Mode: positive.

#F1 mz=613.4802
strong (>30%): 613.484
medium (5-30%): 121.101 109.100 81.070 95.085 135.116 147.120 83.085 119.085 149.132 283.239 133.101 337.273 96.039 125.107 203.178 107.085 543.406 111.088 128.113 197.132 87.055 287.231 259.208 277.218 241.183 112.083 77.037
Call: Ion formula probably C39H65O5+. Estimated probability 0.80. Retention 1361 s.
Peak assignments: 613.484 C39H65O5+ precursor | 543.406 C34H55O5+ (loss of C5H10) | 337.273 C21H37O3+ | 277.218 C18H29O2+ | 197.132 C15H17+ | 149.132 C11H17+ | 135.116 C10H15+ | 133.101 C10H13+ | 121.101 C9H13+ | 119.085 C9H11+ | 109.100 C8H13+ | 107.085 C8H11+ | 95.085 C7H11+ | 83.085 C6H11+ | 81.070 C6H9+

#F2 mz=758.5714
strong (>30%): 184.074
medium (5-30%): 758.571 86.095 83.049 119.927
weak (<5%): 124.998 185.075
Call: Ion formula probably C42H81NO8P+. A better scan would help confirm this. Estimated probability 0.52. Retention 1280 s.
Peak assignments: 758.571 C42H81NO8P+ precursor | 184.074 C5H15NO4P+ | 86.095 C5H12N+ | 83.049 C5H7O+

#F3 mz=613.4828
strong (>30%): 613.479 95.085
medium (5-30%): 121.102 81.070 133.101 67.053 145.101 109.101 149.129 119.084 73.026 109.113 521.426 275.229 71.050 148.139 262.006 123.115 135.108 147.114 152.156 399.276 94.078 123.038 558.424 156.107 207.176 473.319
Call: C39H65O5+; most likely C39H64O5 as [M+H]+. No structure assigned. A better scan would help confirm this. Estimated probability 0.77. Retention 1360 s.
Peak assignments: 613.479 C39H65O5+ precursor | 558.424 C35H58O5+• | 145.101 C11H13+ | 133.101 C10H13+ | 121.102 C9H13+ | 109.101 C8H13+ | 95.085 C7H11+ | 81.070 C6H9+ | 71.050 C4H7O+ | 67.053 C5H7+

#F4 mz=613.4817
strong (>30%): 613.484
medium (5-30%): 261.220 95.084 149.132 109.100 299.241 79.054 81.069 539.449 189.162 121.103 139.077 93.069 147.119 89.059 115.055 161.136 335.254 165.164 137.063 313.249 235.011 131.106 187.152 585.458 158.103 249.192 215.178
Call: The ion is C39H65O5+. A better scan would help confirm this. Retention 1361 s.

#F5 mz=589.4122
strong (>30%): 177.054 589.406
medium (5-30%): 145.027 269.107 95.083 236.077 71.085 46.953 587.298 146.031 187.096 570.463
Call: C35H57O7+; most likely C35H56O7 as [M+H]+. No structure assigned. Estimated probability 0.70. Retention 1323 s.
Peak assignments: 589.406 C35H57O7+ precursor | 187.096 C9H15O4+ | 177.054 C10H9O3+ | 145.027 C9H5O2+ | 71.085 C5H11+
Structure candidates for C35H56O7 [M+H]+, most likely first: COc1cc(C=CC(=O)OCC2COC(=O)CCCCCCCCCCCCCCCCCCCCCO2)ccc1O (0.40) | something else (0.60)

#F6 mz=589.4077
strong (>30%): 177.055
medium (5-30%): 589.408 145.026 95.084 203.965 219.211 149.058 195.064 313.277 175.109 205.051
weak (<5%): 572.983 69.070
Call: C35H57O7+; most likely C35H56O7 as [M+H]+. No structure assigned. A better scan would help confirm this. Estimated probability 0.70. Retention 1323 s.
Peak assignments: 589.408 C35H57O7+ precursor | 219.211 C16H27+ | 195.064 C10H11O4+ | 177.055 C10H9O3+ | 69.070 C5H9+
Structure candidates for C35H56O7 [M+H]+, most likely first: COc1cc(C=CC(=O)OCC2COC(=O)CCCCCCCCCCCCCCCCCCCCCO2)ccc1O (0.39) | something else (0.61)

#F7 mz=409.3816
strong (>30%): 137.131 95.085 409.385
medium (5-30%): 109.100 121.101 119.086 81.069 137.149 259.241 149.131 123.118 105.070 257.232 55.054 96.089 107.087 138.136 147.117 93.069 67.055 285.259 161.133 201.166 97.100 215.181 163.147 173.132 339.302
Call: The ion is C30H49+. Estimated probability 1.00. Retention 1249 s.
Peak assignments: 409.385 C30H49+ precursor | 339.302 C25H39+ (loss of C5H10) | 285.259 C21H33+ (loss of C9H16) | 259.241 C19H31+ (loss of C11H18) | 173.132 C13H17+ | 163.147 C12H19+ | 161.133 C12H17+ | 147.117 C11H15+ | 121.101 C9H13+ | 119.086 C9H11+ | 109.100 C8H13+ | 105.070 C8H9+ | 95.085 C7H11+ | 93.069 C7H9+ | 81.069 C6H9+ | 67.055 C5H7+ | 55.054 C4H7+

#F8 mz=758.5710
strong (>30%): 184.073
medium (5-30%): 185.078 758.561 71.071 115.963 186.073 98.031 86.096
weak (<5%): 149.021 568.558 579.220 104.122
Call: Probably PC 34:2, C42H80NO8P, as [M+H]+. A better scan would help confirm this. Estimated probability 0.82. Retention 1252 s.
Peak assignments: 758.561 C42H81NO8P+ precursor | 184.073 C5H15NO4P+ | 86.096 C5H12N+

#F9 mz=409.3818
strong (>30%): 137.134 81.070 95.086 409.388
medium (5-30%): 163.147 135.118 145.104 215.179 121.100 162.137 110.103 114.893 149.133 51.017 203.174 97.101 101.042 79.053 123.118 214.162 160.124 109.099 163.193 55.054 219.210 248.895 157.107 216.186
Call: Ion formula probably C30H49+. Retention 1289 s.

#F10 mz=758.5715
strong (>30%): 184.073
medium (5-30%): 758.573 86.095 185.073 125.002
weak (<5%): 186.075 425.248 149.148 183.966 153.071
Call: A weak lead: PC 34:2, C42H80NO8P, [M+H]+. Estimated probability 0.53. Retention 1307 s.
Peak assignments: 758.573 C42H81NO8P+ precursor | 184.073 C5H15NO4P+

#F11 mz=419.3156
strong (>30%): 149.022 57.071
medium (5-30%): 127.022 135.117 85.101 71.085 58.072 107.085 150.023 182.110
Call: Likely Diisononyl phthalate, CC(C)CCCCCCOC(=O)c1ccccc1C(=O)OCCCCCCC(C)C or a close isomer (C26H42O4, [M+H]+). Estimated probability 0.79. Retention 1316 s.
Peak assignments: 149.022 C8H5O3+ | 135.117 C10H15+ | 107.085 C8H11+ | 85.101 C6H13+ | 71.085 C5H11+
Structure candidates for C26H42O4 [M+H]+, most likely first: Diisononyl phthalate, CC(C)CCCCCCOC(=O)c1ccccc1C(=O)OCCCCCCC(C)C (0.79) | Octyl decyl phthalate, CCCCCCCCCCOC(=O)c1ccccc1C(=O)OCCCCCCCC (0.04) | something else (0.17)

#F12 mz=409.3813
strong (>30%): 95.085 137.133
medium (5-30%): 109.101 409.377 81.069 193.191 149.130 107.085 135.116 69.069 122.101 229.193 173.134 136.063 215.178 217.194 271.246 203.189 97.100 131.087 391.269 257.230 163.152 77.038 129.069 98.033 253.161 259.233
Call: Ion formula probably C30H49+. Estimated probability 0.86. Retention 1287 s.
Peak assignments: 217.194 C16H25+ (loss of C14H24) | 215.178 C16H23+ (loss of C14H26) | 137.133 C10H17+ | 135.116 C10H15+ | 129.069 C10H9+ | 109.101 C8H13+ | 107.085 C8H11+ | 95.085 C7H11+ | 81.069 C6H9+ | 77.038 C6H5+ | 69.069 C5H9+

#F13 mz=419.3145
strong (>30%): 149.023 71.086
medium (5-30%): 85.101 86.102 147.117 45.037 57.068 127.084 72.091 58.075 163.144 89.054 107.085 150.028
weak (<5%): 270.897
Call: C26H43O4+; most likely C26H42O4 as [M+H]+. No structure assigned. A better scan would help confirm this. Estimated probability 0.79. Retention 1330 s.
Peak assignments: 149.023 C8H5O3+ | 147.117 C11H15+ | 107.085 C8H11+ | 85.101 C6H13+ | 71.086 C5H11+
Structure candidates for C26H42O4 [M+H]+, most likely first: Maxacalcitol, C=C1C(=CC=C2CCCC3(C)C2CCC3C(C)OCCC(C)(C)O)CC(O)CC1O (0.12) | Diisononyl phthalate, CC(C)CCCCCCOC(=O)c1ccccc1C(=O)OCCCCCCC(C)C (0.05) | Octyl decyl phthalate, CCCCCCCCCCOC(=O)c1ccccc1C(=O)OCCCCCCCC (0.04) | something else (0.79)

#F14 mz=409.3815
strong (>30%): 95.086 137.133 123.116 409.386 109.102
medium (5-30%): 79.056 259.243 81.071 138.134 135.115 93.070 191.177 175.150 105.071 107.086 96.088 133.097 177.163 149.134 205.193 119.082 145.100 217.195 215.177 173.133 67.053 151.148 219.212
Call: The ion is C30H49+. A better scan would help confirm this. Estimated probability 0.96. Retention 1274 s.
Peak assignments: 409.386 C30H49+ precursor | 259.243 C19H31+ (loss of C11H18) | 217.195 C16H25+ (loss of C14H24) | 177.163 C13H21+ | 173.133 C13H17+ | 151.148 C11H19+ | 123.116 C9H15+ | 109.102 C8H13+ | 107.086 C8H11+ | 105.071 C8H9+ | 95.086 C7H11+ | 93.070 C7H9+ | 81.071 C6H9+ | 67.053 C5H7+
Structure candidates for C30H50O [M+H-H2O]+, most likely first: 3-Epilupeol, C=C(C)C1CCC2(C)CCC3(C)C(CCC4C5(C)CCC(O)C(C)(C)C5CCC43C)C12 (0.19) | something else (0.81)

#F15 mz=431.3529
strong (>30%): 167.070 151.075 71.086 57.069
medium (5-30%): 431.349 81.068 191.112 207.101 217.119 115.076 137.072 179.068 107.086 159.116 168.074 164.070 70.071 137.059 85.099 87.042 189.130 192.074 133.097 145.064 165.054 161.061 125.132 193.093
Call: Ion formula probably C28H47O3+. A better scan would help confirm this. Estimated probability 0.77. Retention 1358 s.
Peak assignments: 431.349 C28H47O3+ precursor | 207.101 C12H15O3+ | 167.070 C9H11O3+ | 165.054 C9H9O3+ | 159.116 C12H15+ | 151.075 C9H11O2+ | 145.064 C10H9O+ | 137.059 C8H9O2+ | 125.132 C9H17+ | 115.076 C6H11O2+ | 107.086 C8H11+ | 71.086 C5H11+ | 57.069 C4H9+

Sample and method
Sample origin: Nepenthes x ventrata
Acquired on: Bruker Daltonics maXis series
Study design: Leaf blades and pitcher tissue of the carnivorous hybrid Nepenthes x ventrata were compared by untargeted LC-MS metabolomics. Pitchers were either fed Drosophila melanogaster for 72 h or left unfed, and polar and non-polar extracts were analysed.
Treatment: untreated (no prey)
Time: 72 h
Method: concentrated injection, positive mode
Extract: polar (methanol buffer)
Material: pitcher tissue
Study: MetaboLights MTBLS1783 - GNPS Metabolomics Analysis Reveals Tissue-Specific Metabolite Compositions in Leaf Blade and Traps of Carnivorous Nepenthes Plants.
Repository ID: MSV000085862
